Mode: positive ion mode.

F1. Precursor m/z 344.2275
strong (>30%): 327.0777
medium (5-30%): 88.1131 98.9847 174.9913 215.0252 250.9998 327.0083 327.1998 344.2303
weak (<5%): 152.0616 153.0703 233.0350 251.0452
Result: Best ion formula, uncertain: C14H34NO8+. This spectrum alone may not be enough to confirm it. Much of the strong signal is not assigned to this ion. Retention 741 s.

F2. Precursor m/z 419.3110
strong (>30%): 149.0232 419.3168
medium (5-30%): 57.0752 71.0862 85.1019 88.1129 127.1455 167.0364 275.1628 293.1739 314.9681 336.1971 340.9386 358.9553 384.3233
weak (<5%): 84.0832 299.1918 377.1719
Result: By mass alone: 88.1129 C5H14N+, 85.1019 C6H13+, 71.0862 C5H11+. Retention 806 s.

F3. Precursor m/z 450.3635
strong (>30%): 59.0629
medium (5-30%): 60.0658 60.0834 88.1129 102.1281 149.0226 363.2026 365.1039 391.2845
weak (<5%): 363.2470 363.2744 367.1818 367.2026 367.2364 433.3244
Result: By mass alone: 102.1281 C6H16N+, 88.1129 C5H14N+. Retention 1052 s.

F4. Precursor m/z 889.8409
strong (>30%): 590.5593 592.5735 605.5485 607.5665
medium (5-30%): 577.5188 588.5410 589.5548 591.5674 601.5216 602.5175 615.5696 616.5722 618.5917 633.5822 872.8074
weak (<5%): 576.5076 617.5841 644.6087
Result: Best ion formula, uncertain: C57H110NO5+. What was isolated is the M+1 isotope of that ion. Retention 659 s.

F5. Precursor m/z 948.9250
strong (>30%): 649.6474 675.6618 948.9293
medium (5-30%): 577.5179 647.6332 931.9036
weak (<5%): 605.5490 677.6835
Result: Fragment formulas: 931.9036 C61H119O5+, 649.6474 C43H85O3+, 647.6332 C43H83O3+. Ion formula C61H122NO5+; adduct and structure open. Retention 722 s.

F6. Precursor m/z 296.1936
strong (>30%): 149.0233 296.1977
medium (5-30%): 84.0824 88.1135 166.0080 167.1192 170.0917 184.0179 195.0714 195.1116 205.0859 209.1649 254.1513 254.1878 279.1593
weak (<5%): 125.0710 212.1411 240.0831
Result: No confident match or formula. Retention 824 s.

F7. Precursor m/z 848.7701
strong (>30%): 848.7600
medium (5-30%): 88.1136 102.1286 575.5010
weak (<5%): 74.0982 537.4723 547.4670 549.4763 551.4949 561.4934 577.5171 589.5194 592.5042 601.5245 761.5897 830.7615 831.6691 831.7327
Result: Fragments: 830.7615 C53H100NO5+, 589.5194 C38H69O4+, 577.5171 C37H69O4+, 575.5010 C37H67O4+. Best ion formula, uncertain: C53H102NO6+. Class: Glycerolipids. Retention 576 s.

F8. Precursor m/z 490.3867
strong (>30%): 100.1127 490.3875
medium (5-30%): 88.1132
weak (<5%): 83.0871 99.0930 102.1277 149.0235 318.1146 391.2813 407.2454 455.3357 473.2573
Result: By mass alone: 102.1277 C6H16N+, 100.1127 C6H14N+. Retention 828 s.

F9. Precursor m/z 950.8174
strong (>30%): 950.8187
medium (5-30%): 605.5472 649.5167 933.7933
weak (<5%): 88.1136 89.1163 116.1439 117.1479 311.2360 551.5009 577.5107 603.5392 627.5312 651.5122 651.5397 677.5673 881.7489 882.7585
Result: Losses from the precursor: NH3 to 933.7933, C5H8 to 882.7585. Ion formula C61H108NO6+; adduct and structure open. Retention 632 s.

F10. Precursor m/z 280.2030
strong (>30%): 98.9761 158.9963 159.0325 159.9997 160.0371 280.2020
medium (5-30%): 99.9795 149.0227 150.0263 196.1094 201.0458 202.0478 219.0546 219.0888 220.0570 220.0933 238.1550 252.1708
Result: Losses from the precursor: C2H4 to 252.1708, C3H6 to 238.1550. Retention 1099 s.

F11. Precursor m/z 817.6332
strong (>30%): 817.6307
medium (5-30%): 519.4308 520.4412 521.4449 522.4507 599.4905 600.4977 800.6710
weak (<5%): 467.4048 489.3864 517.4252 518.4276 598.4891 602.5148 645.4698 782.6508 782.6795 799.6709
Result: Best ion formula, uncertain: C51H86NaO6+. This ion alone may not settle the call. Retention 565 s.

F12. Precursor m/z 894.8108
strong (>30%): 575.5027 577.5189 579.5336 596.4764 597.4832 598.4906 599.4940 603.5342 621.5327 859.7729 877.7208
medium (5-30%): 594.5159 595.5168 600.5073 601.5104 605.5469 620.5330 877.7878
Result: Losses from the precursor: NH3 to 877.7878, H2O + NH3 to 859.7729. Ion formula C55H108NO7+; adduct and structure open. This scan alone may not settle the call. Retention 578 s.

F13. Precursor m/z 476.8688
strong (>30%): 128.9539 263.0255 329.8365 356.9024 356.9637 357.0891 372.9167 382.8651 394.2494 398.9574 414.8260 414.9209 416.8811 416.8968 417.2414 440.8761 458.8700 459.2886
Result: Reads as inorganic or metal-containing ion. Retention 915 s.

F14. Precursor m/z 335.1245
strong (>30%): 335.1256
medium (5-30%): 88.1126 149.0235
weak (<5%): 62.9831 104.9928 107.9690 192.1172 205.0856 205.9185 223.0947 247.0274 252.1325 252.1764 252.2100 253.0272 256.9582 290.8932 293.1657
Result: By mass alone: 88.1126 C5H14N+. Tentative formulas, best first: C16H19N2O6+ (39% of fragment height). Retention 888 s.

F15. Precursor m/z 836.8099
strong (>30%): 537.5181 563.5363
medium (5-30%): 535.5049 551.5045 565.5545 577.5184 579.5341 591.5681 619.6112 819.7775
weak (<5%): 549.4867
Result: Ion formula C53H106NO5+; adduct and structure open. This scan alone may not settle the call. Retention 657 s.

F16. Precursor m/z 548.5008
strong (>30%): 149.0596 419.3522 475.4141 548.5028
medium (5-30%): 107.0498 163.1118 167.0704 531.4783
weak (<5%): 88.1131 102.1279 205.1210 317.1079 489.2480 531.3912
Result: [M+NH4]+ of C35H62O3; probably Irganox 1076, CCCCCCCCCCCCCCCCCCOC(=O)CCc1cc(C(C)(C)C)c(O)c(C(C)(C)C)c1 or a near isomer. Retention 750 s.
Possible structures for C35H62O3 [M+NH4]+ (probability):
- Irganox 1076, CCCCCCCCCCCCCCCCCCOC(=O)CCc1cc(C(C)(C)C)c(O)c(C(C)(C)C)c1, p=45%
- octadecyl 3-(2,3-ditert-butyl-4-hydroxyphenyl)propanoate, CCCCCCCCCCCCCCCCCCOC(=O)CCc1ccc(O)c(C(C)(C)C)c1C(C)(C)C, p=3%
- not listed, p=52%

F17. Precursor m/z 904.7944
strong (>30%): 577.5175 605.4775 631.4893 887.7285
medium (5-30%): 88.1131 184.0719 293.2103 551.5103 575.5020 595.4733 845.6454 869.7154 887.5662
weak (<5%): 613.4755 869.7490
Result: Best ion formula, uncertain: C56H106NO7+. Retention 535 s.

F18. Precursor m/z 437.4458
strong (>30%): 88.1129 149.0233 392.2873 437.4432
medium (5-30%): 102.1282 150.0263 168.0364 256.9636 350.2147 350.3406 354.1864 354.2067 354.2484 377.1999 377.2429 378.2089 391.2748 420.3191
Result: By mass alone: 102.1282 C6H16N+, 88.1129 C5H14N+. Retention 914 s.

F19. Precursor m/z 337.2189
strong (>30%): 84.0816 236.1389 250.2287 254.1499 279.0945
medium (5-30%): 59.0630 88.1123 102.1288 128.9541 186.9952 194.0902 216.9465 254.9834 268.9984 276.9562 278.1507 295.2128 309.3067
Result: By mass alone: 88.1123 C5H14N+, 84.0816 C5H10N+. Possible markers: 84.0816 (lysine or pipecolate immonium). Retention 848 s.

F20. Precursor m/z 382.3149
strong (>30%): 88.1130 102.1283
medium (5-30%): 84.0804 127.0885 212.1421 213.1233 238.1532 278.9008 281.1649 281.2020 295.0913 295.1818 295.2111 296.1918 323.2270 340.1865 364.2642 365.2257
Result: By mass alone: 102.1283 C6H16N+, 88.1130 C5H14N+, 84.0804 C5H10N+. Retention 795 s.

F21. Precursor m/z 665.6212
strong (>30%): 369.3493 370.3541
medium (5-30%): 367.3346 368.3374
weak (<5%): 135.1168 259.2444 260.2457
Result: Tentative formulas, best first: C41H81N2O4+ (59% of fragment height). Retention 630 s.

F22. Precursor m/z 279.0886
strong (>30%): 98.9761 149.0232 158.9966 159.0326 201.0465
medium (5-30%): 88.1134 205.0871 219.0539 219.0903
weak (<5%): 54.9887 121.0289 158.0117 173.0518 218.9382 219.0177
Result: Reads as metal adduct ion. Retention 907 s.

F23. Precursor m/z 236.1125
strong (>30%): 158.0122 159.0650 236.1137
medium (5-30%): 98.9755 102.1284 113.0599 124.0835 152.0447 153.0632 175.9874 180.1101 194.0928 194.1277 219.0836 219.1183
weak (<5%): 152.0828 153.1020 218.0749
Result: [M+NH4]+ of C9H14O6; probably triacetin, CC(=O)OCC(COC(C)=O)OC(C)=O or a near isomer. Retention 779 s.

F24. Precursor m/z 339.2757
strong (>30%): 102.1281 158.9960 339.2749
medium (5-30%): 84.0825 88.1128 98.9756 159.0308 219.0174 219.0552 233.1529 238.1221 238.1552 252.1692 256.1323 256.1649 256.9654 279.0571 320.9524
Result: By mass alone: 102.1281 C6H16N+, 88.1128 C5H14N+. Retention 867 s.

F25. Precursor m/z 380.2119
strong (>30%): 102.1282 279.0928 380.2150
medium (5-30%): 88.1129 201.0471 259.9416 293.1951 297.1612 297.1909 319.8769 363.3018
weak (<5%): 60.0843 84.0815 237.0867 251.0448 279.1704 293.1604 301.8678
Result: By mass alone: 102.1282 C6H16N+, 88.1129 C5H14N+. Retention 754 s.

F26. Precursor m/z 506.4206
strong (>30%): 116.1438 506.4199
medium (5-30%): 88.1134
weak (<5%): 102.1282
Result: By mass alone: 116.1438 C7H18N+. Tentative formulas, best first: C31H56NO4+ (67% of fragment height). Retention 759 s.

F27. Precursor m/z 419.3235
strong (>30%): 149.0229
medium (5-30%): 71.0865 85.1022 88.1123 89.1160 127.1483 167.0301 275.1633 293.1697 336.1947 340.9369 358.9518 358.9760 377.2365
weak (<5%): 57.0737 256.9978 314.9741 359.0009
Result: By mass alone: 127.1483 C9H19+, 88.1123 C5H14N+, 71.0865 C5H11+. Retention 955 s.

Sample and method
Species: Homo sapiens
Study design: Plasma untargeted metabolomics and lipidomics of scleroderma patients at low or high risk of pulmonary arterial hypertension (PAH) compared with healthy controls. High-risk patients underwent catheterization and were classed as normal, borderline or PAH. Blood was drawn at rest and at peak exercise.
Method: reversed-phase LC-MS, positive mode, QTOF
Clinical group: scleroderma, low risk of PAH
Treatment: peak exercise
Material: plasma
Project: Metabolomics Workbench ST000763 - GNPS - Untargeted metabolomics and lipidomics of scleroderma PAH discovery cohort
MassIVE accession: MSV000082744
